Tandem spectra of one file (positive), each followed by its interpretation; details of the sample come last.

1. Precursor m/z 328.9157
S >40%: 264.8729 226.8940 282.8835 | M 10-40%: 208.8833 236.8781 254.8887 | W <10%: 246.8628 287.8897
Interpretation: Likely inorganic or metal-containing ion. It comes off at 7.9 min.

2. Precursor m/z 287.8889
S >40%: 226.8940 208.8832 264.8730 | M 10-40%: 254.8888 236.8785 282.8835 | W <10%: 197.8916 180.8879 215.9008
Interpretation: Likely inorganic or metal-containing ion. It comes off at 7.9 min.

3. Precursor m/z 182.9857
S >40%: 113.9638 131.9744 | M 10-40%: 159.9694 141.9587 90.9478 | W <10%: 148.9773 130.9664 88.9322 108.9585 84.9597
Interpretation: Likely inorganic or metal-containing ion. It comes off at 8.4 min.

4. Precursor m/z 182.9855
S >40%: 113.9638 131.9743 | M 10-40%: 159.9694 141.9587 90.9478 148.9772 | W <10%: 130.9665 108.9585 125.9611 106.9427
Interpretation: Probably not a sample metabolite as such: iron adduct ion, FeC5H7N2O2+. It comes off at 7.9 min.

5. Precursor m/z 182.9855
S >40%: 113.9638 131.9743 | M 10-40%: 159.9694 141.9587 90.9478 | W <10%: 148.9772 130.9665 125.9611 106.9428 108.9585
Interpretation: Likely inorganic or metal-containing ion. It comes off at 8.1 min.

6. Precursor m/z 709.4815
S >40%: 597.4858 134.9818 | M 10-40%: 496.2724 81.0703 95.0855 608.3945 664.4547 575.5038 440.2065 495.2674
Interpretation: C38H71NaO8P+; most likely C38H71O8P as [M+Na]+. No structure assigned. It comes off at 7.6 min.
Candidates for C38H71O8P [M+Na]+, with the chance of each: CCCCCC=CCC=CCCCCCCCC(=O)OC(COC(=O)CCCCCCCCCCCCCCC)COP(=O)(O)OC: 0.30; CCCC=CCC=CCCCCCCCC(=O)OC(COC(=O)CCCCCCCCCCCCCCCCC)COP(=O)(O)OC: 0.05; CCCCCCC=CCC=CCCCCCCCC(=O)OC(COC(=O)CCCCCCCCCCCCCC)COP(=O)(O)OC: 0.05; CCCCC=CCCCCCCCC(=O)OCC(COP(=O)(O)OC)OC(=O)CCCCCCCCCC=CCCCCCCCC: 0.04; CCCCC=CCC=CCCCCCCCC(=O)OC(COC(=O)CCCCCCCCCCCCCCCC)COP(=O)(O)OC: 0.03; not listed: 0.53
Annotated peaks: 81.0703 C6H9+; 95.0855 C7H11+; 134.9818 CH5NaO4P+

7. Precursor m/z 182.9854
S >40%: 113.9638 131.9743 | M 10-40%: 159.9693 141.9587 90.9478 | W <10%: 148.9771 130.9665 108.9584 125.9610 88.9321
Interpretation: Probably not a sample metabolite as such: iron adduct ion, FeC5H7N2O2+. It comes off at 7.9 min.

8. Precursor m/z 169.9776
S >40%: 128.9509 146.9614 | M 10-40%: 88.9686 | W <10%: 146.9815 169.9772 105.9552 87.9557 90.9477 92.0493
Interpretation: Likely inorganic or metal-containing ion. It comes off at 7.9 min.

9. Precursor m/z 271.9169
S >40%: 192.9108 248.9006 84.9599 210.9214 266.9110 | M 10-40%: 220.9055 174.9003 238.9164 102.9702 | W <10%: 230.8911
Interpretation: Likely inorganic or metal-containing ion. It comes off at 7.9 min.

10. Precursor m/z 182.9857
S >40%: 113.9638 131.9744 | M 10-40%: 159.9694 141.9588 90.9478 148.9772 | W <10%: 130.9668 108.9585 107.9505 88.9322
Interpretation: Likely inorganic or metal-containing ion. It comes off at 8.3 min.

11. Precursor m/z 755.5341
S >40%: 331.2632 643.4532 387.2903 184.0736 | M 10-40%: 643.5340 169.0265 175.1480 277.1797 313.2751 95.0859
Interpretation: Tentative composition C41H76N2O8P+. Another ion of the same compound would help confirm this. It comes off at 7.7 min.
Annotated peaks: 95.0859 C7H11+; 169.0265 C4H10O5P+; 175.1480 C13H19+; 184.0736 C5H15NO4P+; 277.1797 C17H25O3+; 313.2751 C19H37O3+; 331.2632 C22H35O2+; 387.2903 C25H39O3+

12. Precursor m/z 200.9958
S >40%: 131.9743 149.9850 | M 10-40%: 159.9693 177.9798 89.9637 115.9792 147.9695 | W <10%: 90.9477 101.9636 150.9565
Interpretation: Likely inorganic or metal-containing ion. It comes off at 7.9 min.

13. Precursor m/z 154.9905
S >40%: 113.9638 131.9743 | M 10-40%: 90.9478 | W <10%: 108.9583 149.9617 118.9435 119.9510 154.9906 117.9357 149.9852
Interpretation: Likely inorganic or metal-containing ion. It comes off at 7.9 min.

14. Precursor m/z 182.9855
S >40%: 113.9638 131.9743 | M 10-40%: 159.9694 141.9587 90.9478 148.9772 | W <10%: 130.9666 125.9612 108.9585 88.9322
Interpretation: Probably not a sample metabolite as such: iron adduct ion, FeC5H7N2O2+. It comes off at 8.0 min.

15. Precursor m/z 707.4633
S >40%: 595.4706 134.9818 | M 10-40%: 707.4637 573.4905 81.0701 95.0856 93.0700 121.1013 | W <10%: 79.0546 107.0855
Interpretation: C38H69NaO8P+; most likely C38H69O8P as [M+Na]+. No structure assigned. Class: Glycerophospholipids. It comes off at 7.7 min.
Candidates for C38H69O8P [M+Na]+, with the chance of each: CCC=CCC=CCC=CCCCCCCCC(=O)OC(COC(=O)CCCCCCCCCCCCCCC)COP(=O)(O)OC: 0.30; CCC=CCC=CCC=CCCCCCCCCCC(=O)OC(COC(=O)CCCCCCCCCCCCC)COP(=O)(O)OC: 0.04; CCC=CCC=CCC=CCCCCCCCC(=O)OCC(COP(=O)(O)OC)OC(=O)CCCCCCCCCCCCCCC (in silico): 0.03; not listed: 0.63
Annotated peaks: 79.0546 C6H7+; 81.0701 C6H9+; 93.0700 C7H9+; 95.0856 C7H11+; 107.0855 C8H11+; 121.1013 C9H13+; 134.9818 CH5NaO4P+; 573.4905 C37H65O4+ (CH4NaO4P lost); 707.4637 C38H69NaO8P+ precursor

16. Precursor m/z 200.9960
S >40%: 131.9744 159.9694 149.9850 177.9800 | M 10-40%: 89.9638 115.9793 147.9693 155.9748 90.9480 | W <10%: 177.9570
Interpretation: Likely inorganic or metal-containing ion. It comes off at 8.0 min.

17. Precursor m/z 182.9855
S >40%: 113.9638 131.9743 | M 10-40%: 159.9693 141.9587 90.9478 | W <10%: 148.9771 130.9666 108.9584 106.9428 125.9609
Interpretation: Likely inorganic or metal-containing ion. It comes off at 8.2 min.

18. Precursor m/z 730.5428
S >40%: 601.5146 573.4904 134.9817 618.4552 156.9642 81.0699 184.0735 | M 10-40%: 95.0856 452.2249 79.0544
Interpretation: Tentative composition C40H77NO8P+. This scan alone may not settle the call. It comes off at 7.7 min.
Candidates for C40H73O8P [M+NH4]+, with the chance of each: CCC=CCC=CCC=CCCCCCCCCCC(=O)OC(COC(=O)CCCCCCCCCCCCCCC)COP(=O)(O)OC: 0.13; CCC=CCC=CCC=CCCCCCCCC(=O)OC(COC(=O)CCCCCCCCCCCCCCCCC)COP(=O)(O)OC: 0.13; not listed: 0.74
Annotated peaks: 79.0544 C6H7+; 81.0699 C6H9+; 95.0856 C7H11+; 184.0735 C5H15NO4P+; 573.4904 C37H65O4+ (C3H12NO4P lost)

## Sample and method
Species: Cucumis melo
Mass spectrometer: Q Exactive
Treatment: Pseudomonas 1606 and 3610 together
Material: leaf 3
Title: bacterized plants
